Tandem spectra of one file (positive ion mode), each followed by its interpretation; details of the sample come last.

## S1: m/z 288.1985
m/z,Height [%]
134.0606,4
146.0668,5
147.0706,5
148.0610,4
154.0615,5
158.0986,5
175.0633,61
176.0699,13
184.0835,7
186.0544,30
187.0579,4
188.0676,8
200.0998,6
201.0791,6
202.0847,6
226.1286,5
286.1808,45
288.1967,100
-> The ion is C18H26NO2+. RT = 430 s

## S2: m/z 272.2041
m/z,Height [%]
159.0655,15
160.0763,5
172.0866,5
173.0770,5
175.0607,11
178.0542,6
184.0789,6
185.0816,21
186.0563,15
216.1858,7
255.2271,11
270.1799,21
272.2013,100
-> Best ion formula, uncertain: C18H26NO+. A better scan would help confirm this. RT = 393 s

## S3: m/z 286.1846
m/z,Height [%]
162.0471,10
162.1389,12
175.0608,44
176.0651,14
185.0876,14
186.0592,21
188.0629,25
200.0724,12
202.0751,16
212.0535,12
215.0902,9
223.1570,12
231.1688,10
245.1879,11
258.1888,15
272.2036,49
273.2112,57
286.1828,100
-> Likely calcium adduct ion: CaC17H28N+. A better scan would help confirm this. Confidence 0.70. RT = 385 s

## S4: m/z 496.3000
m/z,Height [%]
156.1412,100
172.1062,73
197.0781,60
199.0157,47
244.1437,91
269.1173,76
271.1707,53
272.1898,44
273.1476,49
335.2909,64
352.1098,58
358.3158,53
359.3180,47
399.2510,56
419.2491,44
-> Best ion formula, uncertain: C28H44NNaO3P+. This ion alone may not settle the call. RT = 394 s

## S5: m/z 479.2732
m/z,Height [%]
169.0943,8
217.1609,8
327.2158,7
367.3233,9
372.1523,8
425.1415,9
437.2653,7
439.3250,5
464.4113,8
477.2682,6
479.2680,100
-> Best ion formula, uncertain: C28H41NaO3P+. This ion alone may not settle the call. RT = 405 s

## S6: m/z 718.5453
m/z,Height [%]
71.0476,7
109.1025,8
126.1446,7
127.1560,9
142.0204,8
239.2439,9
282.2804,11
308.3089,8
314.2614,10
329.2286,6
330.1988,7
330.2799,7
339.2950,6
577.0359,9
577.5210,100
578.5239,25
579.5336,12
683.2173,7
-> Likely formula C39H76NO8P ([M+H]+, ion C39H77NO8P+). Class: Glycerophospholipids. Confidence 0.75. RT = 426 s.
Fragment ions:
579.5336: C37H71O4+
577.5210: C37H69O4+
330.2799: C22H36NO+
282.2804: C18H36NO+
109.1025: C8H13+
71.0476: C4H7O+

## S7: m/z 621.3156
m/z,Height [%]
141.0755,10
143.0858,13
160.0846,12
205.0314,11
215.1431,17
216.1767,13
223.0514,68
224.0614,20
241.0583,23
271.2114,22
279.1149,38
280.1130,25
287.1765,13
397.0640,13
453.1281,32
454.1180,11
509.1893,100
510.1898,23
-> Likely formula C33H50O7P2 ([M+H]+, ion C33H51O7P2+). A better scan would help confirm this. Confidence 0.82. RT = 428 s.
Chance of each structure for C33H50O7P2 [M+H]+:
11% CC(C)(C)c1ccc(OP2OCC3(CO2)COP(=O)(Oc2ccc(C(C)(C)C)cc2C(C)(C)C)OC3)c(C(C)(C)C)c1
89% other
Fragment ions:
509.1893: C25H35O7P2+
397.0640: C17H19O7P2+
215.1431: C15H19O+
143.0858: C11H11+

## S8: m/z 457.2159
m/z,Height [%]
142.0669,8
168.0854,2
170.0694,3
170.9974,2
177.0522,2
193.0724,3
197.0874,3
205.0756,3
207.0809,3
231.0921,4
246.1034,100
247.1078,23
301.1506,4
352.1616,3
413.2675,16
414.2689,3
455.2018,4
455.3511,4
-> [M+H]+ of C29H24N6; best candidate, uncertain: Sudan Black B, CC1(C)Nc2cccc3c(N=Nc4ccc(N=Nc5ccccc5)c5ccccc45)ccc(c23)N1. Confidence 0.63. RT = 426 s.
Chance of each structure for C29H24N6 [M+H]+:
63% Sudan Black B, CC1(C)Nc2cccc3c(N=Nc4ccc(N=Nc5ccccc5)c5ccccc45)ccc(c23)N1
8% CC1(C)Nc2cccc3ccc(N=Nc4ccc(N=Nc5ccccc5)c5ccccc45)c(c23)N1
29% other
Fragment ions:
246.1034: C16H12N3+
142.0669: C10H8N+

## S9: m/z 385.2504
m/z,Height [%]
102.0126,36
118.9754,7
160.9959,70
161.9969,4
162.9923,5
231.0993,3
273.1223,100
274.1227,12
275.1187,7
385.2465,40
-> Likely formula C19H36N4S2 ([M+H]+, ion C19H37N4S2+). Confidence 0.71. RT = 436 s.
Chance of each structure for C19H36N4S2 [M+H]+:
10% 6-(dioctylamino)-1H-1,3,5-triazine-2,4-dithione, CCCCCCCCN(CCCCCCCC)c1nc(=S)[nH]c(=S)[nH]1
6% 6-[bis(2-ethylhexyl)amino]-1H-1,3,5-triazine-2,4-dithione, CCCCC(CC)CN(CC(CC)CCCC)c1nc(=S)[nH]c(=S)[nH]1
84% other
Fragment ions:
385.2465: C19H37N4S2+ precursor
273.1223: C11H21N4S2+

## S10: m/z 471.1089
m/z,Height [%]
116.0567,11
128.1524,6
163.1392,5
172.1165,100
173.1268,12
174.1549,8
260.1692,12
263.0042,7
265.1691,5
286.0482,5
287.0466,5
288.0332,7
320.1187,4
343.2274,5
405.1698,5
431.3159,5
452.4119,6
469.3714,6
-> The ion is C26H16N4NaO4+. This ion alone may not settle the call. RT = 434 s

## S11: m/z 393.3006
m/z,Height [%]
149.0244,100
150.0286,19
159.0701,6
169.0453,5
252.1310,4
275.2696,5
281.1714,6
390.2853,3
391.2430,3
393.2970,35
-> Likely formula C22H42O4 ([M+Na]+, ion C22H42NaO4+). RT = 425 s

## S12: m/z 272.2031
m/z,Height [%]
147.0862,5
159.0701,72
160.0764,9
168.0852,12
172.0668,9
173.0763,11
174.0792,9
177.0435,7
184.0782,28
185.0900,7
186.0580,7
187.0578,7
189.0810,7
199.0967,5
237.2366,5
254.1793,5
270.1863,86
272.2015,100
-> The ion is C18H26NO+. RT = 434 s

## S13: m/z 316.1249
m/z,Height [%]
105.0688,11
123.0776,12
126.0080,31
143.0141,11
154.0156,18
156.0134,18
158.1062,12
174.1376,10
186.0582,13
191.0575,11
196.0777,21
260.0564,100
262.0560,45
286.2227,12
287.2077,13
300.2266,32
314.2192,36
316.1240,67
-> Best ion formula, uncertain: C17H19ClN3O+. A better scan would help confirm this. RT = 419 s

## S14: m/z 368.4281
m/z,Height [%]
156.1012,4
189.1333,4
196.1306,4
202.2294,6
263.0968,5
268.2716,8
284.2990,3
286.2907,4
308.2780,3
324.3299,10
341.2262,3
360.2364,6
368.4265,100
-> Best ion formula, uncertain: C25H54N+. A better scan would help confirm this. RT = 422 s

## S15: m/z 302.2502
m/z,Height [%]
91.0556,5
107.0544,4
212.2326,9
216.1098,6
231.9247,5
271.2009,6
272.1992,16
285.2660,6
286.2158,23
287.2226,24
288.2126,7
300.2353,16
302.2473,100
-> Best ion formula, uncertain: C20H32NO+. Confidence 0.68. RT = 403 s.
Fragment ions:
302.2473: C20H32NO+ precursor
286.2158: C19H28NO+
272.1992: C18H26NO+
91.0556: C7H7+

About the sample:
Sample origin: Pseudomonas aeruginosa
Instrument: microTOF LC
Preparation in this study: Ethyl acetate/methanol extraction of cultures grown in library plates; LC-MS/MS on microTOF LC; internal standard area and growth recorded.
Extract: ethyl acetate/methanol
Genotype: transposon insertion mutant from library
Strain: PA14
Data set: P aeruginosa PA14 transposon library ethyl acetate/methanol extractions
